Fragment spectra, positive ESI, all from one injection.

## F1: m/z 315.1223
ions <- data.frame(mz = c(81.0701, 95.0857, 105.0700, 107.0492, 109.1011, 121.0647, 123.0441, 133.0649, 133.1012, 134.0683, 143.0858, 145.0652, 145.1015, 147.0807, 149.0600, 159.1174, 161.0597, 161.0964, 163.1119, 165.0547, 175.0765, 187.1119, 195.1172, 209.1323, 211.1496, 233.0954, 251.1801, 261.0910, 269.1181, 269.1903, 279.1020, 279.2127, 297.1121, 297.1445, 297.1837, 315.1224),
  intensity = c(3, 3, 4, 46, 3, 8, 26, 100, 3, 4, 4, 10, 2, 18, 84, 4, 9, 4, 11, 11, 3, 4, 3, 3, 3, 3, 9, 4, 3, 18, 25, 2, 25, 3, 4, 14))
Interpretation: Tentatively 6-Hydroxyenterolactone, O=C1OCC(Cc2cccc(O)c2)C1Cc1cc(O)ccc1O or a related isomer (C18H18O5, [M+H]+). Likely class: Furanoid lignans. RT = 215 s.
Annotated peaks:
- 107.0492 C7H7O+
- 121.0647 C8H9O+ (C10H10O4 lost)
- 123.0441 C7H7O2+ (C11H12O3 lost)
- 133.0649 C9H9O+ (C9H10O4 lost)
- 145.0652 C10H9O+ (C8H10O4 lost)
- 147.0807 C10H11O+ (C8H8O4 lost)
- 149.0600 C9H9O2+ (C9H10O3 lost)
- 161.0597 C10H9O2+ (C8H10O3 lost)
- 161.0964 C11H13O+ (C7H6O4 lost)
- 163.1119 C11H15O+ (C7H4O4 lost)
- 165.0547 C9H9O3+ (C9H10O2 lost)
- 187.1119 C13H15O+ (C5H4O4 lost)
- 261.0910 C18H13O2+ (3 H2O lost)
- 279.1020 C18H15O3+ (2 H2O lost)
- 297.1121 C18H17O4+ (H2O lost)
- 315.1224 precursor
Candidates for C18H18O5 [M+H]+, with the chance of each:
- 5-Hydroxyenterolactone, O=C1OCC(Cc2cccc(O)c2)C1Cc1cc(O)cc(O)c1: 0.26
- 4'-Hydroxyenterolactone, O=C1OCC(Cc2ccc(O)c(O)c2)C1Cc1cccc(O)c1: 0.10
- 4-Hydroxyenterolactone, O=C1OCC(Cc2cccc(O)c2)C1Cc1ccc(O)c(O)c1: 0.08
- 6'-Hydroxyenterolactone, O=C1OCC(Cc2cc(O)ccc2O)C1Cc1cccc(O)c1: 0.04
- 6-Hydroxyenterolactone, O=C1OCC(Cc2cccc(O)c2)C1Cc1cc(O)ccc1O: 0.04
- other: 0.48

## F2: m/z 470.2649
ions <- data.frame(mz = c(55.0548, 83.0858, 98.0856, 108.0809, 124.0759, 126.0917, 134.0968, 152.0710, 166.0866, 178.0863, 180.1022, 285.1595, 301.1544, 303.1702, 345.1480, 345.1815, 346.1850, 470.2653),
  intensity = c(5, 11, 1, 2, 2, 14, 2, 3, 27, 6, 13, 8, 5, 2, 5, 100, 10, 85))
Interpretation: Ion formula probably C26H36N3O5+. May be an in-source fragment. RT = 217 s.
Annotated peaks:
- 55.0548 C4H7+
- 83.0858 C6H11+
- 126.0917 C7H12NO+
- 166.0866 C9H12NO2+
- 178.0863 C10H12NO2+
- 180.1022 C10H14NO2+
- 285.1595 C17H21N2O2+ (C9H15NO3 lost)
- 301.1544 C17H21N2O3+ (C9H15NO2 lost)
- 345.1480 C23H21O3+ (C3H15N3O2 lost)
- 345.1815 C19H25N2O4+ (C7H11NO lost)
- 470.2653 precursor

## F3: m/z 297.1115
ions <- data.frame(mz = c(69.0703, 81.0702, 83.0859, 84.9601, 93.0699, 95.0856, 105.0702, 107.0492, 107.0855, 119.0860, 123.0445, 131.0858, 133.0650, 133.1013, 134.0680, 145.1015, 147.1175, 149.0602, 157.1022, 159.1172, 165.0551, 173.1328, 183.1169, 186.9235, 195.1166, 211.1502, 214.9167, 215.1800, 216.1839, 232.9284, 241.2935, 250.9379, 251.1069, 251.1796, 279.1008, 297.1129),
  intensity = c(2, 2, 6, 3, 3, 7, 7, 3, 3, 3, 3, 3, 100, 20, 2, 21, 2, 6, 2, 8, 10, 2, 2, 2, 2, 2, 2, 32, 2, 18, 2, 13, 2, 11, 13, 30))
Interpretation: Ion formula probably C18H17O4+. RT = 217 s.
Annotated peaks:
- 83.0859 C6H11+
- 95.0856 C7H11+
- 105.0702 C8H9+ (C10H8O4 lost)
- 133.0650 C9H9O+ (C9H8O3 lost)
- 133.1013 C10H13+ (C8H4O4 lost)
- 145.1015 C11H13+ (C7H4O4 lost)
- 149.0602 C9H9O2+ (C9H8O2 lost)
- 165.0551 C9H9O3+ (C9H8O lost)
- 279.1008 C18H15O3+ (H2O lost)
- 297.1129 precursor
Candidates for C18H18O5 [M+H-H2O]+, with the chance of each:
- 4-Hydroxyenterolactone, O=C1OCC(Cc2cccc(O)c2)C1Cc1ccc(O)c(O)c1: 0.06
- 5-Hydroxyenterolactone, O=C1OCC(Cc2cccc(O)c2)C1Cc1cc(O)cc(O)c1: 0.04
- other: 0.90

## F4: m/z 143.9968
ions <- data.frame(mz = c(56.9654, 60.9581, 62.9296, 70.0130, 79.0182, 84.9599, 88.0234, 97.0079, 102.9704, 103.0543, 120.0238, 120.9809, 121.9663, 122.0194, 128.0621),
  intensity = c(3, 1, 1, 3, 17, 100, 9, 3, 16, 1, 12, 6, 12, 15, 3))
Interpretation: Reads as inorganic or metal-containing ion. A better scan would help confirm this. RT = 214 s

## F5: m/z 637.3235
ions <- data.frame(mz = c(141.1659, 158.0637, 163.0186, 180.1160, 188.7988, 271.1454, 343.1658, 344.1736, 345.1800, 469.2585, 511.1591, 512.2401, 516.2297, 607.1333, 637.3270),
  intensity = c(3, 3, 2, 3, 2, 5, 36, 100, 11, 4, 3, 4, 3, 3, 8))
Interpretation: Ion formula probably C34H45N4O8+. Another ion of the same compound would help confirm this. RT = 213 s.
Annotated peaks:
- 271.1454 C16H19N2O2+
- 343.1658 C19H23N2O4+
- 344.1736 C19H24N2O4+•
- 345.1800 C19H25N2O4+
- 637.3270 precursor

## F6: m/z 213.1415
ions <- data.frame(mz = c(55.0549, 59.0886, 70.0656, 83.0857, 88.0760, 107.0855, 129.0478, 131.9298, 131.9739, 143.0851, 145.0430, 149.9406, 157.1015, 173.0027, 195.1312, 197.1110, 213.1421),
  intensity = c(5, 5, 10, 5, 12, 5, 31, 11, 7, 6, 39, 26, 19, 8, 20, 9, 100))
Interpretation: Losses from the precursor: H2O to 195.1312. Low-mass fragments fit 107.0855 C8H11+, 83.0857 C6H11+, 70.0656 C4H8N+, 55.0549 C4H7+. Possible markers: 70.0656 (proline immonium). RT = 216 s

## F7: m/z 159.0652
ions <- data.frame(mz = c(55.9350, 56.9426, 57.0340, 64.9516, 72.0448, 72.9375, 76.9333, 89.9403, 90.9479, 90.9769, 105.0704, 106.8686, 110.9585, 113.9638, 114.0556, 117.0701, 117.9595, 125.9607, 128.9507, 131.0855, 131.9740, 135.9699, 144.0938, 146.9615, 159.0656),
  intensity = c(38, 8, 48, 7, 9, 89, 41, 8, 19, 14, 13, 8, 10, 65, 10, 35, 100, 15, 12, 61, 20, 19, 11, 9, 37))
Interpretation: Ion formula probably C7H11O4+. A better scan would help confirm this. Much of the strong signal is not assigned to this ion. RT = 210 s

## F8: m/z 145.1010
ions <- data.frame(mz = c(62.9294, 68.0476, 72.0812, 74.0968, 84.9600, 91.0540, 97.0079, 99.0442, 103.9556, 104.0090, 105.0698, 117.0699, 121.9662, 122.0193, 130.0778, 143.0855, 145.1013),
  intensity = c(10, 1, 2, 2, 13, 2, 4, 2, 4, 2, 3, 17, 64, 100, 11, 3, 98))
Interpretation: Ion formula C11H13+; adduct and structure open. A better scan would help confirm this. Much of the strong signal is not assigned to this ion. RT = 217 s

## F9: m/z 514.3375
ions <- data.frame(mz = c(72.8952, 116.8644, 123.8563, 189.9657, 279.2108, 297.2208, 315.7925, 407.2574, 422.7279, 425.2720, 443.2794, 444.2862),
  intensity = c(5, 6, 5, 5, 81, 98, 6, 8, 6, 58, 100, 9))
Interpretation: Likely formula C27H44O8 ([M+NH4]+, ion C27H48NO8+). RT = 214 s.
Annotated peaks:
- 279.2108 C21H27+
- 443.2794 C27H39O5+ (H9NO3 lost)

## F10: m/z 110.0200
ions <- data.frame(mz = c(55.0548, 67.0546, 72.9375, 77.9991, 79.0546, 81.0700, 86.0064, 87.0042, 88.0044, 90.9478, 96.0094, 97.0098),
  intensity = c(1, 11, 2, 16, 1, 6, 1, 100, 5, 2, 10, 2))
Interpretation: Probably not a sample metabolite as such: magnesium adduct ion, MgC2H4N3O+. A better scan would help confirm this. RT = 208 s

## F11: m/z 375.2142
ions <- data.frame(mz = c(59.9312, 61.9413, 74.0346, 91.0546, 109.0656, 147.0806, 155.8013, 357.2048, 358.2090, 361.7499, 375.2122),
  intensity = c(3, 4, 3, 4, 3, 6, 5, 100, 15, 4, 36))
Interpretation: Tentatively Prostaglandin E2, CCCCCC(O)C=CC1C(O)CC(=O)C1CC=CCCCC(=O)O or a related isomer (C20H32O5, [M+Na]+). RT = 213 s.
Annotated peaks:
- 147.0806 C10H11O+
- 357.2048 C20H30NaO4+ (H2O lost)
- 375.2122 precursor
Candidates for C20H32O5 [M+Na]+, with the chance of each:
- Prostaglandin E2, CCCCCC(O)C=CC1C(O)CC(=O)C1CC=CCCCC(=O)O: 0.49
- PGI2, CCCCCC(O)C=CC1C(O)CC2OC(=CCCCC(=O)O)CC21: 0.17
- PGD2 (LMFA03010004), CCCCCC(O)C=CC1C(=O)CC(O)C1CC=CCCCC(=O)O: 0.13
- other: 0.21

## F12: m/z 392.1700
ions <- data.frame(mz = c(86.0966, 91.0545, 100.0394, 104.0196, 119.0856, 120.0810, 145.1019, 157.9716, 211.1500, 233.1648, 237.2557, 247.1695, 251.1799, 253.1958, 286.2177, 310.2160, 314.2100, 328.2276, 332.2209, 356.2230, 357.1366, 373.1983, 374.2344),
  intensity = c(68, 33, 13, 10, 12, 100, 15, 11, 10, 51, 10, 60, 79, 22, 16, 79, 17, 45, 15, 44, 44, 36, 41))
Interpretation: Ion formula probably C20H26NO7+. A better scan would help confirm this. RT = 208 s.
Annotated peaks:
- 86.0966 C5H12N+
- 91.0545 C7H7+
- 100.0394 C4H6NO2+
- 119.0856 C9H11+
- 120.0810 C8H10N+
- 145.1019 C11H13+
- 157.9716 C4NO6+
- 247.1695 C16H23O2+ (C4H3NO5 lost)
- 251.1799 C19H23+ (CH3NO7 lost)

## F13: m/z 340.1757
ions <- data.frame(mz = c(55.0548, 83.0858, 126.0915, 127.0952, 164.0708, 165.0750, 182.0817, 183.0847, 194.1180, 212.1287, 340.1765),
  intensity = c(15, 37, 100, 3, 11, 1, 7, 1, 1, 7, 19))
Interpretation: Ion formula probably C17H26NO6+. A better scan would help confirm this. RT = 207 s.
Annotated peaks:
- 55.0548 C4H7+
- 83.0858 C6H11+
- 126.0915 C7H12NO+
- 164.0708 C9H10NO2+ (C8H16O4 lost)
- 182.0817 C9H12NO3+ (C8H14O3 lost)
- 212.1287 C11H18NO3+ (C6H8O3 lost)
- 340.1765 precursor

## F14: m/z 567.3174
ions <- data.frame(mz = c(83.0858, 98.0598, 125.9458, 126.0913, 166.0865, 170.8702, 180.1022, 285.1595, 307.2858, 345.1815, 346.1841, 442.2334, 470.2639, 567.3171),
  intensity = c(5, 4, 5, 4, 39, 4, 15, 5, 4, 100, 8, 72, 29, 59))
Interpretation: Ranked ion formulas (unconfirmed): C31H43N4O6+ 0.16. RT = 213 s

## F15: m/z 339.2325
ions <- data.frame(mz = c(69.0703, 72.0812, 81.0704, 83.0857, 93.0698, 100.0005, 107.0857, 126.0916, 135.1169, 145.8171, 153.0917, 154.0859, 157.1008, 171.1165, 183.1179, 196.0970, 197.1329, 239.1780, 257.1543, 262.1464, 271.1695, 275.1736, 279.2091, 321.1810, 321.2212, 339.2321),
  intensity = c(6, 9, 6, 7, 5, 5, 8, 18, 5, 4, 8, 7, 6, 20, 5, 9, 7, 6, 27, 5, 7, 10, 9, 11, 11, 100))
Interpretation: Ion formula probably C23H31O2+. A better scan would help confirm this. RT = 216 s.
Annotated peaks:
- 69.0703 C5H9+
- 81.0704 C6H9+
- 83.0857 C6H11+
- 93.0698 C7H9+
- 107.0857 C8H11+
- 135.1169 C10H15+
- 153.0917 C9H13O2+ (C14H18 lost)
- 157.1008 C12H13+ (C11H18O2 lost)
- 171.1165 C13H15+ (C10H16O2 lost)
- 183.1179 C14H15+ (C9H16O2 lost)
- 197.1329 C15H17+ (C8H14O2 lost)
- 257.1543 C17H21O2+ (C6H10 lost)
- 271.1695 C18H23O2+ (C5H8 lost)
- 321.2212 C23H29O+ (H2O lost)
- 339.2321 precursor
Candidates, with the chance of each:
- Rostafuroxin, CC12CCC(O)CC1CCC1C2CCC2(C)C(O)(c3ccoc3)CCC12O as [M+H-2H2O]+: 0.08
- C=C1C=C2CCC3C(=CCC4(C)C3CCC43CCC(=O)O3)C2(C)CC1 as [M+H]+: 0.07
- C=C1C=C2CC(C)C3C(=CCC4C3CCC43CCC(=O)O3)C2(C)CC1 as [M+H]+: 0.06
- CC(=CC1(C)C(c2ccccc2)C=C(C)C2C(C)CC(C)C21)C(=O)O as [M+H]+: 0.03
- other: 0.76

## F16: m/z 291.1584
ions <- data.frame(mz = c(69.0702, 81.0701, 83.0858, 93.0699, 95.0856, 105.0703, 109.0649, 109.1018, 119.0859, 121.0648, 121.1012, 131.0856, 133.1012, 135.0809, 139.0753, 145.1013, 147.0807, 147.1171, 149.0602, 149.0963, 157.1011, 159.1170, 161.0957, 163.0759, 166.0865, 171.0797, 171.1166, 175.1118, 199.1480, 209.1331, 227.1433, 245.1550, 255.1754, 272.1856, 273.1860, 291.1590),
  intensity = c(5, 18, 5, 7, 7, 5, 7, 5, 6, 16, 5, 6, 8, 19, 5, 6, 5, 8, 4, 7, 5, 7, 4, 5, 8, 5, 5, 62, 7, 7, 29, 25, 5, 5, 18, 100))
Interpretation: Ion formula probably C17H23O4+. RT = 209 s.
Annotated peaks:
- 69.0702 C5H9+
- 81.0701 C6H9+
- 83.0858 C6H11+
- 93.0699 C7H9+ (C10H14O4 lost)
- 95.0856 C7H11+ (C10H12O4 lost)
- 105.0703 C8H9+ (C9H14O4 lost)
- 109.0649 C7H9O+ (C10H14O3 lost)
- 109.1018 C8H13+ (C9H10O4 lost)
- 119.0859 C9H11+ (C8H12O4 lost)
- 121.0648 C8H9O+ (C9H14O3 lost)
- 121.1012 C9H13+ (C8H10O4 lost)
- 131.0856 C10H11+ (C7H12O4 lost)
- 133.1012 C10H13+ (C7H10O4 lost)
- 135.0809 C9H11O+ (C8H12O3 lost)
- 139.0753 C8H11O2+ (C9H12O2 lost)
- 145.1013 C11H13+ (C6H10O4 lost)
- 147.0807 C10H11O+ (C7H12O3 lost)
- 147.1171 C11H15+ (C6H8O4 lost)
- 149.0602 C9H9O2+ (C8H14O2 lost)
- 149.0963 C10H13O+ (C7H10O3 lost)
- 157.1011 C12H13+ (C5H10O4 lost)
- 159.1170 C12H15+ (C5H8O4 lost)
- 161.0957 C11H13O+ (C6H10O3 lost)
- 163.0759 C10H11O2+ (C7H12O2 lost)
- 171.0797 C12H11O+ (C5H12O3 lost)
- 171.1166 C13H15+ (C4H8O4 lost)
- 175.1118 C12H15O+ (C5H8O3 lost)
- 199.1480 C15H19+ (C2H4O4 lost)
- 209.1331 C16H17+ (CH6O4 lost)
- 227.1433 C16H19O+ (CH2O2 + H2O lost)
- 291.1590 precursor

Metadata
Organism: Rattus norvegicus
Mass spectrometer: Q Exactive
Preparation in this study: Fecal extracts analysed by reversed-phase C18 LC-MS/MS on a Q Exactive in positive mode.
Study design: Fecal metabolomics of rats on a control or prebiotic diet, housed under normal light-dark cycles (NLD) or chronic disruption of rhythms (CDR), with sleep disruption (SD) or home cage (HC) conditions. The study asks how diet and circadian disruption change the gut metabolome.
Treatment: control diet
Material: feces
Setting: normal light-dark cycle
Study: ONR Primary - Rat - fecal
